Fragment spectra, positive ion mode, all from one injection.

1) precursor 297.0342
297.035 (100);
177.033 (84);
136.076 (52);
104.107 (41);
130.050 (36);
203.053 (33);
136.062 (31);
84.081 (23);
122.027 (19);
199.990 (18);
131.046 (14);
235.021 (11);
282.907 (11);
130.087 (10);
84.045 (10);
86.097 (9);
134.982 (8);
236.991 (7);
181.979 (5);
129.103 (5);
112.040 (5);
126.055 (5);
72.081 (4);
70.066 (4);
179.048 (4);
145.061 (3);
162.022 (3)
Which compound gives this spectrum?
Small ions: 130.050 C5H8NO3+, 112.040 C5H6NO2+, 86.097 C5H12N+, 84.081 C5H10N+, 84.045 C4H6NO+, 72.081 C4H10N+. Often a marker: 84.081 (lysine or pipecolate immonium); isomers are possible. No confident formula. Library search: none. Retention time: 0.3 min.

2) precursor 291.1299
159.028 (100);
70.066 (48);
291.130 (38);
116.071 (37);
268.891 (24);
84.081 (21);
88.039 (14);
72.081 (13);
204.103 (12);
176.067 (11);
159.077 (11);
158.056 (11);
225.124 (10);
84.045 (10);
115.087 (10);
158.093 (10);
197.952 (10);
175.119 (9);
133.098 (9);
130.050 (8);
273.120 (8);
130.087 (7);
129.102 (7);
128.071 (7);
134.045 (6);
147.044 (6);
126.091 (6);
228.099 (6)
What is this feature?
[M+H]+ of C10H18N4O6, probably Argininosuccinic acid, N=C(NCCCC(N)C(=O)O)NC(CC(=O)O)C(=O)O. Likely class: Carboxylic acids and derivatives. Confidence 0.83. Retention time: 0.3 min.
Candidates for C10H18N4O6 [M+H]+, with the chance of each: Argininosuccinic acid, N=C(NCCCC(N)C(=O)O)NC(CC(=O)O)C(=O)O: 0.86; something else: 0.14
Annotated peaks: 70.066 C4H8N+; 72.081 C4H10N+; 84.045 C4H6NO+; 84.081 C5H10N+; 88.039 C3H6NO2+; 115.087 C5H11N2O+ (C5H8N2O5 lost); 116.071 C5H10NO2+ (*CCCC(N)C(=O)O); 126.091 C7H12NO+ (C3H7N3O5 lost); 128.071 C6H10NO2+ (C4H9N3O4 lost); 129.102 C6H13N2O+ (C4H6N2O5 lost); 130.050 C5H8NO3+ (C5H11N3O3 lost); 130.087 C6H12NO2+ (C4H7N3O4 lost); 133.098 C5H13N2O2+ (*NCCCC(N)C(=O)O); 134.045 C4H8NO4+ (*NC(CC(=O)O)C(=O)O); 158.056 C5H8N3O3+ (C5H11NO3 lost); 158.093 C6H12N3O2+ (*C(=N)NCCCC(N)C(=O)O); 159.077 C6H11N2O3+ (C4H8N2O3 lost); 175.119 C6H15N4O2+ (*NC(=N)NCCCC(N)C(=O)O); 176.067 C5H10N3O4+ (*NC(=N)NC(CC(=O)O)C(=O)O); 228.099 C9H14N3O4+ (CH5NO2 lost); 273.120 C10H17N4O5+ (H2O lost); 291.130 C10H19N4O6+ precursor

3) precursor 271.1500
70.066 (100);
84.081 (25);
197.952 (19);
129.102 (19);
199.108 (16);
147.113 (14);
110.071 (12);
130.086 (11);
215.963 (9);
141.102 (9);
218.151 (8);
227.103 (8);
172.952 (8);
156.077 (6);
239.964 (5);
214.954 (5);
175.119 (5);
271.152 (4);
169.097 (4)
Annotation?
Small ions: 156.077 C6H10N3O2+, 147.113 C6H15N2O2+, 110.071 C5H8N3+, 70.066 C4H8N+. Often a marker: 70.066 (proline immonium); isomers are possible. Tentative formulas, best first: C9H23N2O7+ (score 0.22, explains 55%). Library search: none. Retention time: 0.3 min.

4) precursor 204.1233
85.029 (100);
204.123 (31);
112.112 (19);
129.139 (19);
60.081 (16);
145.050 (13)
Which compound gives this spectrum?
Tentatively Acetylcarnitine, CC(=O)OC(CC(=O)O)C[N+](C)(C)C or a related isomer (C9H18NO4, [M]+). Confidence 0.70. Retention time: 0.3 min.
Candidates for C9H18NO4 [M+H]+, with the chance of each: Acetylcarnitine, CC(=O)OC(CC(=O)O)C[N+](C)(C)C: 0.30; something else: 0.70
Annotated peaks: 60.081 C3H10N+ (C6H8O4 lost); 85.029 C4H5O2+ (C5H13NO2 lost); 112.112 C7H14N+ (C2H4O4 lost); 145.050 C6H9O4+ (C3H9N lost); 204.123 C9H18NO4+ precursor

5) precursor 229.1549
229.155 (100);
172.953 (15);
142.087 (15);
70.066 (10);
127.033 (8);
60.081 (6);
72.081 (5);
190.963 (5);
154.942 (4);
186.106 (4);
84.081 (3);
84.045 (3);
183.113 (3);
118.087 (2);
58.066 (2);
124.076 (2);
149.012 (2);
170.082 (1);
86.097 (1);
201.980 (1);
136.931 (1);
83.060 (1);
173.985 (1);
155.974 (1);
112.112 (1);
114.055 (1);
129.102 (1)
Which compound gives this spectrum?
Ion formula C11H21N2O3+; adduct and structure open. This scan alone may not settle the call. Confidence 0.96. Retention time: 0.4 min.
Annotated peaks: 58.066 C3H8N+ (C8H13NO3 lost); 60.081 C3H10N+ (C8H11NO3 lost); 70.066 C4H8N+ (C7H13NO3 lost); 72.081 C4H10N+ (C7H11NO3 lost); 83.060 C4H7N2+ (C7H14O3 lost); 84.045 C4H6NO+ (C7H15NO2 lost); 84.081 C5H10N+ (C6H11NO3 lost); 86.097 C5H12N+ (C6H9NO3 lost); 112.112 C7H14N+ (C4H7NO3 lost); 114.055 C5H8NO2+ (C6H13NO lost); 118.087 C5H12NO2+ (C6H9NO lost); 124.076 C7H10NO+ (C4H11NO2 lost); 129.102 C6H13N2O+ (C5H8O2 lost); 142.087 C7H12NO2+ (C4H9NO lost); 170.082 C8H12NO3+ (C3H9N lost); 183.113 C9H15N2O2+ (C2H6O lost); 229.155 C11H21N2O3+ precursor

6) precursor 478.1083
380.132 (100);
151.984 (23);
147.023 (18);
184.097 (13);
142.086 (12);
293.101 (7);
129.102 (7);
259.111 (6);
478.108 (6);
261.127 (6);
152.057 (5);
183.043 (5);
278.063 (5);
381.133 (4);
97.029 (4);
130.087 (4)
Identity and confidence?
Neutral losses: H3PO4 to 380.132. Small ions: 142.086 C7H12NO2+. No confident formula. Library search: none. Retention time: 0.4 min.

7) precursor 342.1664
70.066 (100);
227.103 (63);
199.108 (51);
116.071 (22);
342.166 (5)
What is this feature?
[M+H]+ of C15H23N3O6; probably Pro-Glu-Pro, O=C(O)CCC(NC(=O)C1CCCN1)C(=O)N1CCCC1C(=O)O or a near isomer. Likely class: Polypeptides. Confidence 0.73. Retention time: 0.4 min.
Candidates for C15H23N3O6 [M+H]+, with the chance of each: Pro-Glu-Pro, O=C(O)CCC(NC(=O)C1CCCN1)C(=O)N1CCCC1C(=O)O: 0.73; something else: 0.27
Annotated peaks: 70.066 C4H8N+; 116.071 C5H10NO2+; 199.108 C9H15N2O3+ (C6H9NO3 lost); 227.103 C10H15N2O4+ (C5H9NO2 lost); 342.166 C15H24N3O6+ precursor

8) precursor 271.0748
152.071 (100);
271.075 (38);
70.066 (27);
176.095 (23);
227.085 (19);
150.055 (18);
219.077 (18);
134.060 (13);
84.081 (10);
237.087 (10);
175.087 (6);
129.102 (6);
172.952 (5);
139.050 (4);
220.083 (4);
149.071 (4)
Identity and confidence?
Tentative composition C11H15N2O4S+. Confidence 0.72. Retention time: 0.4 min.
Candidates for C11H14N2O4S [M+H]+, with the chance of each: Cc1ncc(CO)c(C2NC(C(=O)O)CS2)c1O: 0.33; something else: 0.67
Annotated peaks: 70.066 C4H8N+; 84.081 C5H10N+ (C6H5NO4S lost); 134.060 C8H8NO+ (C3H7NO3S lost); 139.050 C6H7N2O2+ (C5H8O2S lost); 149.071 C8H9N2O+ (C3H6O3S lost); 150.055 C8H8NO2+ (C3H7NO2S lost); 152.071 C8H10NO2+ (C3H5NO2S lost); 175.087 C10H11N2O+ (CH4O3S lost); 176.095 C10H12N2O+•; 219.077 C11H11N2O3+ (H4OS lost); 227.085 C10H15N2O2S+ (CO2 lost); 237.087 C11H13N2O4+ (H2S lost); 271.075 C11H15N2O4S+ precursor

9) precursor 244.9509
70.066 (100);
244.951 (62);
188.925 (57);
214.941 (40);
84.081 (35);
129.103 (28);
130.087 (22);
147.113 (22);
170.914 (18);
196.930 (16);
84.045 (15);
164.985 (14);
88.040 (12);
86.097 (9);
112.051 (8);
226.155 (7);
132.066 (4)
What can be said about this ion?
Reads as inorganic or metal-containing ion. This scan alone may not settle the call. Confidence 0.78. Retention time: 0.4 min.

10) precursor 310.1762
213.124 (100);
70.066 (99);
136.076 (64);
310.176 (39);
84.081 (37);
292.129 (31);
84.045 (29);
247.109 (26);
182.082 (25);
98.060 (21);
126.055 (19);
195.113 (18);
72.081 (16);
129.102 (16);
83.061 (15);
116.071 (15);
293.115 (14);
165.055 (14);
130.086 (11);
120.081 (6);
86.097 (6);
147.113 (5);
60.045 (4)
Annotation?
[M+H]+ of C15H23N3O4; probably Pro-Pro-Pro, O=C(O)C1CCCN1C(=O)C1CCCN1C(=O)C1CCCN1 or a near isomer. Likely class: Polypeptides. Confidence 0.71. Retention time: 0.4 min.
Candidates for C15H23N3O4 [M+H]+, with the chance of each: Pro-Pro-Pro, O=C(O)C1CCCN1C(=O)C1CCCN1C(=O)C1CCCN1: 0.71; something else: 0.29
Annotated peaks: 60.045 C2H6NO+; 70.066 C4H8N+; 72.081 C4H10N+; 83.061 C4H7N2+; 84.045 C4H6NO+; 84.081 C5H10N+; 86.097 C5H12N+; 98.060 C5H8NO+; 116.071 C5H10NO2+ (C10H14N2O2 lost); 120.081 C8H10N+ (C7H14N2O4 lost); 126.055 C6H8NO2+ (C9H16N2O2 lost); 129.102 C6H13N2O+ (C9H11NO3 lost); 130.086 C6H12NO2+ (C9H12N2O2 lost); 136.076 C8H10NO+ (C7H14N2O3 lost); 147.113 C6H15N2O2+ (C9H9NO2 lost); 165.055 C9H9O3+ (C6H15N3O lost); 182.082 C9H12NO3+ (C6H12N2O lost); 195.113 C10H15N2O2+ (C5H9NO2 lost); 213.124 C10H17N2O3+ (C5H7NO lost); 247.109 C13H15N2O3+ (C2H9NO lost); 310.176 C15H24N3O4+ precursor

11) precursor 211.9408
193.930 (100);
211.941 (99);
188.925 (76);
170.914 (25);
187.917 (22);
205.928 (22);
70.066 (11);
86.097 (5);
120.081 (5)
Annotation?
Reads as inorganic or metal-containing ion. Confidence 0.80. Retention time: 0.4 min.

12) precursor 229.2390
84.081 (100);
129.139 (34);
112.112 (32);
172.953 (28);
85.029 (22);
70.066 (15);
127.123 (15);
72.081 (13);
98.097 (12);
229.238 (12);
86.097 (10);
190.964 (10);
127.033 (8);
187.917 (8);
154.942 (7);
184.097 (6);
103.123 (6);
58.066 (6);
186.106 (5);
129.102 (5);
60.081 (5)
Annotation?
Likely formula C12H28N4 ([M+H]+, ion C12H29N4+). Likely class: Organonitrogen compounds. Confidence 0.75. Retention time: 0.5 min.
Candidates for C12H28N4 [M+H]+, with the chance of each: CC=NCCCNCCCCNCCCN: 0.10; 1,4,8,13-tetrazacyclohexadecane, C1CCNCCCNCCNCCCNC1: 0.07; something else: 0.83
Annotated peaks: 58.066 C3H8N+ (C9H21N3 lost); 60.081 C3H10N+ (C9H19N3 lost); 70.066 C4H8N+ (C8H21N3 lost); 72.081 C4H10N+ (C8H19N3 lost); 84.081 C5H10N+ (C7H19N3 lost); 86.097 C5H12N+ (C7H17N3 lost); 98.097 C6H12N+ (C6H17N3 lost); 103.123 C5H15N2+ (C7H14N2 lost); 112.112 C7H14N+ (C5H15N3 lost); 127.123 C7H15N2+ (C5H14N2 lost); 129.139 C7H17N2+ (C5H12N2 lost); 229.238 C12H29N4+ precursor

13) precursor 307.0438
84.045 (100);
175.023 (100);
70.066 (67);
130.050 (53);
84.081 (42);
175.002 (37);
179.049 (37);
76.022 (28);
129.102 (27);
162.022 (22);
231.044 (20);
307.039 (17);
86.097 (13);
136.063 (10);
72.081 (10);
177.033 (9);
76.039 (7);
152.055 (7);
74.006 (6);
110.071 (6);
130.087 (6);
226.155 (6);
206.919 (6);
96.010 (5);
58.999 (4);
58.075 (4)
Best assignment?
Tentatively Inosine, O=c1nc[nH]c2c1ncn2C1OC(CO)C(O)C1O (C10H12N4O5, [M+K]+). This ion alone may not settle the call. Confidence 0.56. Retention time: 0.5 min.
Annotated peaks: 70.066 C4H8N+; 72.081 C4H10N+; 76.039 C2H6NO2+; 84.045 C4H6NO+; 84.081 C5H10N+; 110.071 C5H8N3+ (C5H4KNO5 lost); 130.050 C5H8NO3+ (C5H4KN3O2 lost); 136.063 C7H8N2O+•; 152.055 C4H10NO5+ (C6H2KN3 lost); 175.002 C5H4KN4O+ (C5H8O4 lost)

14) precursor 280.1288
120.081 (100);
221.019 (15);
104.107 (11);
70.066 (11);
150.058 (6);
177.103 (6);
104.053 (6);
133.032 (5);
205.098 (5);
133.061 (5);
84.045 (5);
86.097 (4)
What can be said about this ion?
[M+H]+ of C13H17N3O4; probably Phe-Gly-Gly, NC(Cc1ccccc1)C(=O)NCC(=O)NCC(=O)O or a near isomer. Confidence 0.76. Retention time: 0.5 min.
Candidates for C13H17N3O4 [M+H]+, with the chance of each: Phe-Gly-Gly, NC(Cc1ccccc1)C(=O)NCC(=O)NCC(=O)O: 0.76; something else: 0.24
Annotated peaks: 70.066 C4H8N+; 84.045 C4H6NO+ (C9H12N2O3 lost); 86.097 C5H12N+ (C8H6N2O4 lost); 104.107 C5H14NO+ (C8H4N2O3 lost); 120.081 C8H10N+ (C5H8N2O4 lost); 133.061 C4H9N2O3+ (C9H9NO lost); 177.103 C10H13N2O+ (C3H5NO3 lost); 205.098 C11H13N2O2+ (C2H5NO2 lost)

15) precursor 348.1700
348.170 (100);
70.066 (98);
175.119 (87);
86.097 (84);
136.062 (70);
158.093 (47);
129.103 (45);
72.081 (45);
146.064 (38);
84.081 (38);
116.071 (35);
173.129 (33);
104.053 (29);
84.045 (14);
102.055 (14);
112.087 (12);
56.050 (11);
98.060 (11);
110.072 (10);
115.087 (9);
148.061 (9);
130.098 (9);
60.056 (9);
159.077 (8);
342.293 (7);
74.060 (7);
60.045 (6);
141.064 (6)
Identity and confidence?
Tentative composition C13H26N5O4S+. Confidence 0.68. Retention time: 0.5 min.
Annotated peaks: 56.050 C3H6N+; 60.045 C2H6NO+; 70.066 C4H8N+; 72.081 C4H10N+; 74.060 C3H8NO+; 84.045 C4H6NO+; 84.081 C5H10N+; 86.097 C5H12N+; 98.060 C5H8NO+; 102.055 C4H8NO2+; 104.053 C4H10NS+; 110.072 C5H8N3+; 112.087 C5H10N3+; 115.087 C5H11N2O+; 116.071 C5H10NO2+; 129.103 C6H13N2O+; 130.098 C5H12N3O+; 136.062 C5H6N5+; 146.064 C6H12NOS+; 158.093 C6H12N3O2+ (C7H14N2O2S lost); 159.077 C6H11N2O3+ (C7H15N3OS lost); 173.129 C8H17N2O2+ (C5H9N3O2S lost); 175.119 C6H15N4O2+ (C7H11NO2S lost); 348.170 C13H26N5O4S+ precursor

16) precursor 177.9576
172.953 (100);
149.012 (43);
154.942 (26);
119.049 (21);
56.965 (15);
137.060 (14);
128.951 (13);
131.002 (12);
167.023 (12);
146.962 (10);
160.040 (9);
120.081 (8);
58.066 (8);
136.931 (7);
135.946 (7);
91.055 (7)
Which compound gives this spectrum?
Reads as inorganic or metal-containing ion. Confidence 0.80. Retention time: 0.5 min.

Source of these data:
Sample origin: Mus musculus
MS platform: Q Exactive
Study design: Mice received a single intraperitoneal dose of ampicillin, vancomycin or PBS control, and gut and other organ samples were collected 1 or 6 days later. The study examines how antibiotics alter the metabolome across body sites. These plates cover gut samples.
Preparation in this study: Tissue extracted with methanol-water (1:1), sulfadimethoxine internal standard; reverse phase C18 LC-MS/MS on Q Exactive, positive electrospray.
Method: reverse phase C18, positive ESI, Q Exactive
Extract: methanol-water (1:1)
Material: duodenum
Data set: ABX 3D Mouse Plates 1-16
